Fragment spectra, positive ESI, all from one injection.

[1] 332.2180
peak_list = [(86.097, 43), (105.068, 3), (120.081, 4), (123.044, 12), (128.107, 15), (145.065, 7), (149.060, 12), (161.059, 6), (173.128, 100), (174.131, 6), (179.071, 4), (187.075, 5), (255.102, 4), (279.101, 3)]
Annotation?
[M+H]+ of C15H29N3O5; a weak lead is Ser-Ile-Leu, CCC(C)C(NC(=O)C(N)CO)C(=O)NC(CC(C)C)C(=O)O or something close to it. Class: Carboxylic acids and derivatives. tR 188 s.
Chance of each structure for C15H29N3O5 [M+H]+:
  0.16 Ser-Ile-Ile, CCC(C)C(NC(=O)C(NC(=O)C(N)CO)C(C)CC)C(=O)O
  0.10 Ser-Ile-Leu, CCC(C)C(NC(=O)C(N)CO)C(=O)NC(CC(C)C)C(=O)O
  0.04 Ser-Leu-Leu, CC(C)CC(NC(=O)C(CC(C)C)NC(=O)C(N)CO)C(=O)O
  0.04 Ser-Leu-Ile, CCC(C)C(NC(=O)C(CC(C)C)NC(=O)C(N)CO)C(=O)O
  0.66 other
Annotated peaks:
  86.097 C5H12N+
  123.044 C7H7O2+
  128.107 C7H14NO+
  145.065 C10H9O+ (loss of C5H21N3O4)
  149.060 C9H9O2+ (loss of C6H21N3O3)
  161.059 C10H9O2+ (loss of C5H21N3O3)
  173.128 C8H17N2O2+ (loss of C7H13NO3)
  179.071 C10H11O3+ (loss of C5H19N3O2)

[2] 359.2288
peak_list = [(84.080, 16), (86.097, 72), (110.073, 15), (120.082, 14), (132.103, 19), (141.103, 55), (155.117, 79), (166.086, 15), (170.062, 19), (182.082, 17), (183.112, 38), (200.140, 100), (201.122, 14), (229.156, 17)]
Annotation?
[M+H]+ of C16H30N4O5; a weak lead is Asn-Ile-Leu, CCC(C)C(NC(=O)C(N)CC(N)=O)C(=O)NC(CC(C)C)C(=O)O or something close to it. Class: Polypeptides. tR 189 s.
Annotated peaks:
  84.080 C5H10N+
  86.097 C5H12N+
  120.082 C8H10N+
  132.103 C6H14NO2+
  141.103 C7H13N2O+
  155.117 C8H15N2O+
  166.086 C9H12NO2+ (loss of C7H19N3O3)
  170.062 C11H8NO+ (loss of C5H23N3O4)
  182.082 C9H12NO3+ (loss of C7H19N3O2)
  183.112 C9H15N2O2+ (loss of C7H16N2O3)
  200.140 C9H18N3O2+ (loss of C7H13NO3)
  201.122 C9H17N2O3+ (loss of C7H14N2O2)
  229.156 C11H21N2O3+ (loss of C5H10N2O2)

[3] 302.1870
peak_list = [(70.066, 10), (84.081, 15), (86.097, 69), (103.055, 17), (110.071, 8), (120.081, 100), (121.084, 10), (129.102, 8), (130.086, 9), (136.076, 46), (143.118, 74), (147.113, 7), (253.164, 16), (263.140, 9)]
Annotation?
Tentative formulas, best first: C17H24N3O2+ (92% of fragment height). If right, neutral C17H23N3O2, [M+H]+. Under C17H24N3O2+: main product ions: 147.113 C6H15N2O2+, 143.118 C7H15N2O+, 136.076 C8H10NO+, 130.086 C6H12NO2+, 129.102 C6H13N2O+, 120.081 C8H10N+, 110.071 C5H8N3+, 103.055 C8H7+, 86.097 C5H12N+, 84.081 C5H10N+, 70.066 C4H8N+. tR 195 s.

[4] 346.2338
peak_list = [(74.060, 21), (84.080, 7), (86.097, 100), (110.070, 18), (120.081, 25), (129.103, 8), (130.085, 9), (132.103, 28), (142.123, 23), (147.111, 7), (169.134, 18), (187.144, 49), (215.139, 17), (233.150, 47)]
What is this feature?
[M+H]+ of C16H31N3O5; a weak lead is Thr-Leu-Ile, CCC(C)C(NC(=O)C(CC(C)C)NC(=O)C(N)C(C)O)C(=O)O or something close to it. Class: Polypeptides. tR 195 s.
Annotated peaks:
  74.060 C3H8NO+
  84.080 C5H10N+
  86.097 C5H12N+
  110.070 C5H8N3+
  120.081 C8H10N+
  129.103 C6H13N2O+
  130.085 C6H12NO2+
  132.103 C6H14NO2+
  142.123 C8H16NO+
  169.134 C9H17N2O+ (loss of C7H15NO4)
  187.144 C9H19N2O2+ (loss of C7H13NO3)
  215.139 C10H19N2O3+ (loss of C6H13NO2)
  233.150 C10H21N2O4+ (loss of C6H11NO)

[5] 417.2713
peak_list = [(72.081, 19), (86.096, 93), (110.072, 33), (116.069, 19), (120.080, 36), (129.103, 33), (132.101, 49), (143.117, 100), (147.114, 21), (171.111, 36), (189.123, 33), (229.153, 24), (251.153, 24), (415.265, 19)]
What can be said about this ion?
By mass alone: 116.069 C5H10NO2+, 86.096 C5H12N+, 72.081 C4H10N+. tR 196 s.

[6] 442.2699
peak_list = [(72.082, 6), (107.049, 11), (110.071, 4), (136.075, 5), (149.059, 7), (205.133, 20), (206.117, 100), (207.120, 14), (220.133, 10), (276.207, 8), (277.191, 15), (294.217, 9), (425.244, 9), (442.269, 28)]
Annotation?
Likely formula C25H35N3O4 ([M+H]+, ion C25H36N3O4+). Class: Phenols. tR 197 s.
Chance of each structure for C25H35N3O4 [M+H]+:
  0.11 NCCCCN(CCCNC(=O)CCc1ccc(O)cc1)C(=O)CCc1ccc(O)cc1 (in silico)
  0.05 O=C(CCc1ccc(O)cc1)NCCCCNCCCNC(=O)CCc1ccc(O)cc1 (in silico)
  0.84 other
Annotated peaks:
  72.082 C4H10N+
  107.049 C7H7O+
  110.071 C5H8N3+
  136.075 C8H10NO+
  149.059 C9H9O2+
  205.133 C12H17N2O+
  206.117 C12H16NO2+
  220.133 C13H18NO2+
  276.207 C16H26N3O+ (loss of C9H10O3)
  277.191 C16H25N2O2+ (loss of C9H11NO2)
  294.217 C16H28N3O2+ (loss of C9H8O2)
  425.244 C25H33N2O4+ (loss of NH3)
  442.269 C25H36N3O4+ precursor

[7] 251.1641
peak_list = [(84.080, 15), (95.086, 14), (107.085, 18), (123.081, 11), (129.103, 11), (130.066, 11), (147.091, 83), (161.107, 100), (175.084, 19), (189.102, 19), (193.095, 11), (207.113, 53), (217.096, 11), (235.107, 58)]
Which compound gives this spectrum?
By mass alone: 95.086 C7H11+, 84.080 C5H10N+. tR 197 s.

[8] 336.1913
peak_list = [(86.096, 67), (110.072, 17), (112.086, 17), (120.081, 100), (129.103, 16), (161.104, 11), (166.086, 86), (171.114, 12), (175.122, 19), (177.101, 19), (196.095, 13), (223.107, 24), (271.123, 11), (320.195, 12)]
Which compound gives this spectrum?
Likely formula C17H25N3O4 ([M+H]+, ion C17H26N3O4+). A better scan would help confirm this. tR 198 s.
Chance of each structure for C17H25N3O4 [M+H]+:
  0.07 Gly-Leu-Phe, CC(C)CC(NC(=O)CN)C(=O)NC(Cc1ccccc1)C(=O)O
  0.05 Leu-Gly-Phe, CC(C)CC(N)C(=O)NCC(=O)NC(Cc1ccccc1)C(=O)O
  0.88 other
Annotated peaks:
  86.096 C5H12N+
  110.072 C5H8N3+
  112.086 C5H10N3+
  120.081 C8H10N+
  129.103 C6H13N2O+
  166.086 C9H12NO2+ (loss of C8H14N2O2)
  171.114 C8H15N2O2+ (loss of C9H11NO2)
  175.122 C11H15N2+ (loss of C6H11NO4)
  196.095 C10H14NO3+ (loss of C7H12N2O)
  223.107 C11H15N2O3+ (loss of C6H11NO)

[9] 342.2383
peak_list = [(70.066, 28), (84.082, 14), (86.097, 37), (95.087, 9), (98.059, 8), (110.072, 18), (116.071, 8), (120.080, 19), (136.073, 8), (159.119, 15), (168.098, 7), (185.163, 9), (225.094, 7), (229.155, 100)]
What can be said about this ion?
Likely diprotin A, CCC(C)C(N)C(=O)N1CCCC1C(=O)NC(C(=O)O)C(C)CC or a close isomer (C17H31N3O4, [M+H]+). tR 200 s.
Chance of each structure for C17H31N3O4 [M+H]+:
  0.26 diprotin A, CCC(C)C(N)C(=O)N1CCCC1C(=O)NC(C(=O)O)C(C)CC
  0.07 Ile-Ile-Pro, CCC(C)C(N)C(=O)NC(C(=O)N1CCCC1C(=O)O)C(C)CC
  0.05 Leu-Pro-Ile, CCC(C)C(NC(=O)C1CCCN1C(=O)C(N)CC(C)C)C(=O)O
  0.03 Ile-Pro-Leu, CCC(C)C(N)C(=O)N1CCCC1C(=O)NC(CC(C)C)C(=O)O
  0.59 other
Annotated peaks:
  70.066 C4H8N+
  84.082 C5H10N+
  86.097 C5H12N+
  98.059 C5H8NO+
  110.072 C5H8N3+
  116.071 C5H10NO2+
  120.080 C8H10N+
  168.098 C4H14N3O4+ (loss of C13H18)
  185.163 C10H21N2O+ (loss of C7H11NO3)
  229.155 C11H21N2O3+ (loss of C6H11NO)

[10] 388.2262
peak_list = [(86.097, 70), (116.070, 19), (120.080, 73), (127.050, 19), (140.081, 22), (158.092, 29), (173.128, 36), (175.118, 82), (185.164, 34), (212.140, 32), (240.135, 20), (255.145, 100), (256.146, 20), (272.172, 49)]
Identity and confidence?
By mass alone: 116.070 C5H10NO2+, 86.097 C5H12N+. tR 202 s.

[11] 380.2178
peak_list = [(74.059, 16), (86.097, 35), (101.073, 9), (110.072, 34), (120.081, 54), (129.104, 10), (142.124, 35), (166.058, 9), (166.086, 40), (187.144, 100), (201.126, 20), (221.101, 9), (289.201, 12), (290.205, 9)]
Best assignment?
Likely formula C19H29N3O5 ([M+H]+, ion C19H30N3O5+). tR 202 s.
Chance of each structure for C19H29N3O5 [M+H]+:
  0.23 Thr-Leu-Phe, CC(C)CC(NC(=O)C(N)C(C)O)C(=O)NC(Cc1ccccc1)C(=O)O
  0.23 Thr-Ile-Phe, CCC(C)C(NC(=O)C(N)C(C)O)C(=O)NC(Cc1ccccc1)C(=O)O
  0.54 other
Annotated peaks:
  74.059 C3H8NO+
  86.097 C5H12N+
  110.072 C5H8N3+
  120.081 C8H10N+
  129.104 C6H13N2O+
  142.124 C8H16NO+
  166.086 C9H12NO2+
  187.144 C9H19N2O2+ (loss of C10H11NO3)

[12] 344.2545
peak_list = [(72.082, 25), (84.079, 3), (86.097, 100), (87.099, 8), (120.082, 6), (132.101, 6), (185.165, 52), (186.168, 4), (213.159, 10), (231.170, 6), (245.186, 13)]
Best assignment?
[M+H]+ of C17H33N3O4; a weak lead is Val-Leu-Ile, CCC(C)C(NC(=O)C(CC(C)C)NC(=O)C(N)C(C)C)C(=O)O or something close to it. tR 203 s.
Chance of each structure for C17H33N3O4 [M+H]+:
  0.06 Val-Ile-Ile, CCC(C)C(NC(=O)C(NC(=O)C(N)C(C)C)C(C)CC)C(=O)O
  0.04 Val-Ile-Leu, CCC(C)C(NC(=O)C(N)C(C)C)C(=O)NC(CC(C)C)C(=O)O
  0.03 Val-Leu-Ile, CCC(C)C(NC(=O)C(CC(C)C)NC(=O)C(N)C(C)C)C(=O)O
  0.87 other
Annotated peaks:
  72.082 C4H10N+
  86.097 C5H12N+
  120.082 C8H10N+
  132.101 C6H14NO2+
  185.165 C10H21N2O+ (loss of C7H13NO3)
  213.159 C11H21N2O2+ (loss of C6H13NO2)
  231.170 C11H23N2O3+ (loss of C6H11NO)
  245.186 C12H25N2O3+ (loss of C5H9NO)

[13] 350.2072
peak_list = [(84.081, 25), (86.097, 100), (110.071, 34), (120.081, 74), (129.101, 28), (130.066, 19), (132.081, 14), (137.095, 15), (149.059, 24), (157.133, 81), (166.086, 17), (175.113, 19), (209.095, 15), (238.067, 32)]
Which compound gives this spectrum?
[M+H]+ of C18H27N3O4; a weak lead is Ala-Leu-Phe, CC(C)CC(NC(=O)C(C)N)C(=O)NC(Cc1ccccc1)C(=O)O or something close to it. A better scan would help confirm this. tR 204 s.
Chance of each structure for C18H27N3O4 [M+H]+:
  0.09 Ala-Leu-Phe, CC(C)CC(NC(=O)C(C)N)C(=O)NC(Cc1ccccc1)C(=O)O
  0.06 Ala-Ile-Phe, CCC(C)C(NC(=O)C(C)N)C(=O)NC(Cc1ccccc1)C(=O)O
  0.06 Leu-Ala-Phe, CC(C)CC(N)C(=O)NC(C)C(=O)NC(Cc1ccccc1)C(=O)O
  0.79 other
Annotated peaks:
  84.081 C5H10N+
  86.097 C5H12N+
  110.071 C5H8N3+
  120.081 C8H10N+
  129.101 C6H13N2O+
  130.066 C9H8N+
  132.081 C9H10N+
  149.059 C9H9O2+
  157.133 C8H17N2O+ (loss of C10H11NO3)
  166.086 C9H12NO2+ (loss of C9H16N2O2)
  175.113 C12H15O+ (loss of C6H13N3O3)
  209.095 C15H13O+ (loss of C3H15N3O3)

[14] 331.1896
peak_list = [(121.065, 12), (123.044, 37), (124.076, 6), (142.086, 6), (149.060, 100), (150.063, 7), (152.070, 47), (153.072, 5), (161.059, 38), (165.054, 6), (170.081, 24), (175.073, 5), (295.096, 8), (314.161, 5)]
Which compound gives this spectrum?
Tentative composition C20H27O4+. A better scan would help confirm this. tR 204 s.
Annotated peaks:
  121.065 C8H9O+
  123.044 C7H7O2+
  149.060 C9H9O2+ (loss of C11H18O2)
  161.059 C10H9O2+ (loss of C10H18O2)
  165.054 C9H9O3+ (loss of C11H18O)

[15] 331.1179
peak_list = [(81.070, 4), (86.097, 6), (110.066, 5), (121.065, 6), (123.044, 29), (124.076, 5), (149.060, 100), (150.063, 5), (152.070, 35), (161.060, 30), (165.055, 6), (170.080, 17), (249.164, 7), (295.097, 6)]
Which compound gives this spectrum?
Tentative composition C18H19O6+. A better scan would help confirm this. tR 205 s.
Annotated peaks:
  121.065 C8H9O+
  123.044 C7H7O2+
  149.060 C9H9O2+ (loss of C9H10O4)
  161.060 C10H9O2+ (loss of C8H10O4)
  165.055 C9H9O3+ (loss of C9H10O3)
  295.097 C18H15O4+ (loss of 2 H2O)

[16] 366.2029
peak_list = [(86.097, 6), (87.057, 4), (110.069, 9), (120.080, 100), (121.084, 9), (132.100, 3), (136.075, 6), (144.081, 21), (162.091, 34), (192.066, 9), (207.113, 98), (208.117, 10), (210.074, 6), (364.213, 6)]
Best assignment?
Likely formula C18H27N3O5 ([M+H]+, ion C18H28N3O5+). Class: Polypeptides. tR 205 s.
Chance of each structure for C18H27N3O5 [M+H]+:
  0.23 Ser-Phe-Leu, CC(C)CC(NC(=O)C(Cc1ccccc1)NC(=O)C(N)CO)C(=O)O
  0.15 Ser-Phe-Ile, CCC(C)C(NC(=O)C(Cc1ccccc1)NC(=O)C(N)CO)C(=O)O
  0.62 other
Annotated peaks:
  86.097 C5H12N+
  120.080 C8H10N+
  136.075 C8H10NO+
  144.081 C10H10N+
  162.091 C10H12NO+
  192.066 C10H10NO3+ (loss of C8H18N2O2)
  207.113 C11H15N2O2+ (loss of C7H13NO3)

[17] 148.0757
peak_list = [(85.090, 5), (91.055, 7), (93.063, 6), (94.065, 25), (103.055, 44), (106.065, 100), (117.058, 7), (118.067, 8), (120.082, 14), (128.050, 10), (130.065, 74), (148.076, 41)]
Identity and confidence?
[M+H]+ of C9H9NO, probably O=C1CCc2ccccc2N1. tR 206 s.
Chance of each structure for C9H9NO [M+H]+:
  0.81 O=C1CCc2ccccc2N1
  0.19 other
Annotated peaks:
  91.055 C7H7+ benzyl/tropylium
  94.065 C6H8N+ (loss of C3H2O)
  103.055 C8H7+ (loss of CH3NO)
  106.065 C7H8N+ (loss of C2H2O)
  120.082 C8H10N+ (loss of CO)
  130.065 C9H8N+ (loss of H2O)
  148.076 C9H10NO+ precursor

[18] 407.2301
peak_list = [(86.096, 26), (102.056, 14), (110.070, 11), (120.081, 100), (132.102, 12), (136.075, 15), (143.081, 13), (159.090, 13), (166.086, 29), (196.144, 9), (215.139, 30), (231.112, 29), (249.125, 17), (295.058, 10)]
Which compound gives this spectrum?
[M+H]+ of C20H30N4O5; a weak lead is Gln-Leu-Phe, CC(C)CC(NC(=O)C(N)CCC(N)=O)C(=O)NC(Cc1ccccc1)C(=O)O or something close to it. tR 206 s.
Annotated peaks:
  86.096 C5H12N+
  102.056 C4H8NO2+
  110.070 C5H8N3+
  120.081 C8H10N+
  132.102 C6H14NO2+
  136.075 C8H10NO+
  143.081 C6H11N2O2+
  159.090 C10H11N2+
  166.086 C9H12NO2+
  196.144 C10H18N3O+
  215.139 C10H19N2O3+ (loss of C10H12N2O2)
  231.112 C13H15N2O2+ (loss of C7H16N2O3)
  249.125 C13H17N2O3+ (loss of C7H14N2O2)

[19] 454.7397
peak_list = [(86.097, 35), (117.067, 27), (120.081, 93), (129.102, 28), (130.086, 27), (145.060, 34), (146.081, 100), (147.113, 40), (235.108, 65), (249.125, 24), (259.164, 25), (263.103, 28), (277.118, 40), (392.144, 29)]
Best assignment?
By mass alone: 146.081 C6H12NO3+, 120.081 C8H10N+, 86.097 C5H12N+. tR 206 s.

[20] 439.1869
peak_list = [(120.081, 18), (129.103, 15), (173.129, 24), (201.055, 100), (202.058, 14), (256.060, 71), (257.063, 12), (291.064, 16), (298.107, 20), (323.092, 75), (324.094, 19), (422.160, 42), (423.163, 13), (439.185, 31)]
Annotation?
Likely formula C24H26N2O6 ([M+H]+, ion C24H27N2O6+). tR 207 s.
Annotated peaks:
  120.081 C8H10N+
  129.103 C6H13N2O+
  173.129 C8H17N2O2+
  201.055 C12H9O3+
  256.060 C14H10NO4+ (loss of C10H17NO2)
  298.107 C17H16NO4+ (loss of C7H11NO2)
  323.092 C19H15O5+ (loss of C5H12N2O)
  422.160 C24H24NO6+ (loss of NH3)
  439.185 C24H27N2O6+ precursor

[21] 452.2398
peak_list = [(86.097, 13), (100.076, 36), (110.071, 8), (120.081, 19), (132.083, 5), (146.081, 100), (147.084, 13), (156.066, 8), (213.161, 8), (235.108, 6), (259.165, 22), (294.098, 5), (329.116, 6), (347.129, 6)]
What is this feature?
Likely formula C22H33N3O7 ([M+H]+, ion C22H34N3O7+). Class: Carboxylic acids and derivatives. A better scan would help confirm this. tR 209 s.
Annotated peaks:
  86.097 C5H12N+
  100.076 C5H10NO+
  110.071 C5H8N3+
  120.081 C8H10N+
  146.081 C6H12NO3+
  156.066 C7H10NO3+
  213.161 C11H21N2O2+
  235.108 C12H15N2O3+
  259.165 C12H23N2O4+ (loss of C10H11NO3)
  294.098 C14H16NO6+ (loss of C8H18N2O)

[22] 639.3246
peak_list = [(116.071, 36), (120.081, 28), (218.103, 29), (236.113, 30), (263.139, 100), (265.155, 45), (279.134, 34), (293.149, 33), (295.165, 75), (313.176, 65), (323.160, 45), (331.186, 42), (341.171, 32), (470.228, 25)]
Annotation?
Tentative composition C30H47N4O11+. tR 210 s.
Chance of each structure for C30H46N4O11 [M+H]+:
  0.14 CC(C)CC(NC(=O)C(NCC(=O)C(O)C(O)C(O)CO)C(C)O)C(=O)NC(Cc1ccccc1)C(=O)N1CCCC1C(=O)O (in silico)
  0.86 other
Annotated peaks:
  116.071 C5H10NO2+
  120.081 C8H10N+
  218.103 C9H16NO5+
  236.113 C9H18NO6+
  263.139 C14H19N2O3+
  265.155 C14H21N2O3+
  279.134 C14H19N2O4+
  293.149 C15H21N2O4+
  295.165 C15H23N2O4+
  313.176 C15H25N2O5+
  323.160 C16H23N2O5+
  331.186 C15H27N2O6+
  341.171 C16H25N2O6+

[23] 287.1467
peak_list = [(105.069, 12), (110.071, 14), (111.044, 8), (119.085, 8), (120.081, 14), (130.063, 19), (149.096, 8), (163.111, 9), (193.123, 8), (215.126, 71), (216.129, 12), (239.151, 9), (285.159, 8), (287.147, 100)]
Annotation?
No annotation. tR 210 s.

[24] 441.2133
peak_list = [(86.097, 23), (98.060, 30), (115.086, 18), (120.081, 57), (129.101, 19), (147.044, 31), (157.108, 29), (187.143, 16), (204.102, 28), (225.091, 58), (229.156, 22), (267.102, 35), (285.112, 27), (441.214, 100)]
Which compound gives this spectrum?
Tentative formulas, best first: C23H29N4O5+ (96% of fragment height). By mass alone: 120.081 C8H10N+, 115.086 C5H11N2O+, 86.097 C5H12N+. tR 212 s.

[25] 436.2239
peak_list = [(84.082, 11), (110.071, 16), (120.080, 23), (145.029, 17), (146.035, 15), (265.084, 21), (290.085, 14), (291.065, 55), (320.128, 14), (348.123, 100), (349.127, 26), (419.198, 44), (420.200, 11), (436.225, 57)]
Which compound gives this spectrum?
Likely formula C25H29N3O4 ([M+H]+, ion C25H30N3O4+). tR 212 s.
Chance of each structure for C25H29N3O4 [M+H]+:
  0.22 Cadabicine, O=C1C=Cc2ccc(O)c(c2)Oc2ccc(cc2)C=CC(=O)NCCCNCCCCN1
  0.06 O=C1C=Cc2ccc(cc2)Oc2cc(ccc2O)C=CC(=O)NCCCNCCCCN1 (in silico)
  0.72 other
Annotated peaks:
  84.082 C5H10N+
  110.071 C5H8N3+
  120.080 C8H10N+
  145.029 C9H5O2+
  146.035 C7H4N3O+
  291.065 C18H11O4+ (loss of C7H19N3)
  320.128 C20H18NO3+ (loss of C5H12N2O)
  348.123 C21H18NO4+ (loss of C4H12N2)
  419.198 C25H27N2O4+ (loss of NH3)
  436.225 C25H30N3O4+ precursor

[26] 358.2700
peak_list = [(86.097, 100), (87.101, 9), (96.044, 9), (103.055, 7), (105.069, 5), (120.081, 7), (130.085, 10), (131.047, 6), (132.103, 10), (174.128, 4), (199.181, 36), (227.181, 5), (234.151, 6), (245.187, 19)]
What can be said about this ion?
[M+H]+ of C18H35N3O4; a weak lead is Leu-Leu-Ile, CCC(C)C(NC(=O)C(CC(C)C)NC(=O)C(N)CC(C)C)C(=O)O or something close to it. A better scan would help confirm this. tR 217 s.
Chance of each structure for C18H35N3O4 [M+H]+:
  0.12 Leu-leu-leu, CC(C)CC(N)C(=O)NC(CC(C)C)C(=O)NC(CC(C)C)C(=O)O
  0.03 Leu-Leu-Ile, CCC(C)C(NC(=O)C(CC(C)C)NC(=O)C(N)CC(C)C)C(=O)O
  0.03 Ile-Ile-Ile, CCC(C)C(N)C(=O)NC(C(=O)NC(C(=O)O)C(C)CC)C(C)CC
  0.82 other
Annotated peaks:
  86.097 C5H12N+
  96.044 C5H6NO+
  103.055 C8H7+
  105.069 C8H9+
  120.081 C8H10N+
  130.085 C6H12NO2+
  132.103 C6H14NO2+
  174.128 C12H16N+ (loss of C6H20N2O4)
  199.181 C11H23N2O+ (loss of C7H13NO3)
  227.181 C17H23+ (loss of CH13N3O4)
  245.187 C12H25N2O3+ (loss of C6H11NO)

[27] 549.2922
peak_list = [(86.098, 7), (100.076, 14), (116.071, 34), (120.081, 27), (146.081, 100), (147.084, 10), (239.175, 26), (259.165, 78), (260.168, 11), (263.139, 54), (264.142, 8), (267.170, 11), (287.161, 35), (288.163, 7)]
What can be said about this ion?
Tentative composition C27H41N4O8+. tR 218 s.
Annotated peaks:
  86.098 C5H12N+
  100.076 C5H10NO+
  116.071 C5H10NO2+
  120.081 C8H10N+
  146.081 C6H12NO3+
  239.175 C13H23N2O2+
  259.165 C12H23N2O4+
  263.139 C14H19N2O3+
  267.170 C14H23N2O3+
  287.161 C13H23N2O5+

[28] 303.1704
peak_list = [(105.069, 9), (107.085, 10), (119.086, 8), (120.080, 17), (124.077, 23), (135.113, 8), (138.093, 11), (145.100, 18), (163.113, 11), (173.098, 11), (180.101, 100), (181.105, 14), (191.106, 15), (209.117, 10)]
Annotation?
Likely formula C17H22N2O3 ([M+H]+, ion C17H23N2O3+). A better scan would help confirm this. tR 219 s.
Annotated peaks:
  105.069 C8H9+ (loss of C9H14N2O3)
  107.085 C8H11+ (loss of C9H12N2O3)
  119.086 C9H11+ (loss of C8H12N2O3)
  120.080 C8H10N+ (loss of C9H13NO3)
  124.077 C7H10NO+ (loss of C10H13NO2)
  135.113 C5H15N2O2+ (loss of C12H8O)
  138.093 C8H12NO+ (loss of C9H11NO2)
  145.100 C11H13+ (loss of C6H10N2O3)
  163.113 C11H15O+ (loss of C6H8N2O2)
  180.101 C10H14NO2+ (loss of C7H9NO)
  191.106 C12H15O2+ (loss of C5H8N2O)
  209.117 C12H17O3+ (loss of C5H6N2)

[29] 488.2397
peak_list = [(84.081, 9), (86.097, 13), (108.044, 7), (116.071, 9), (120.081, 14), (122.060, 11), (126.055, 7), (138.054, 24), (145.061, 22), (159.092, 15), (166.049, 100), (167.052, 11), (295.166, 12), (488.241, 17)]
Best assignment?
By mass alone: 120.081 C8H10N+, 116.071 C5H10NO2+, 86.097 C5H12N+, 84.081 C5H10N+. tR 219 s.

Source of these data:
Organism or sample type: Mus musculus
Mass spectrometer: maXis
Preparation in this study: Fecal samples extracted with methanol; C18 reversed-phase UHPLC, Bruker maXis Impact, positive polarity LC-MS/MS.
Extract: methanol
Method: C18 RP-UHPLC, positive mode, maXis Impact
Material: feces
Title: SEED Mouse Fecal
Keywords: mouse, fecal, SEED
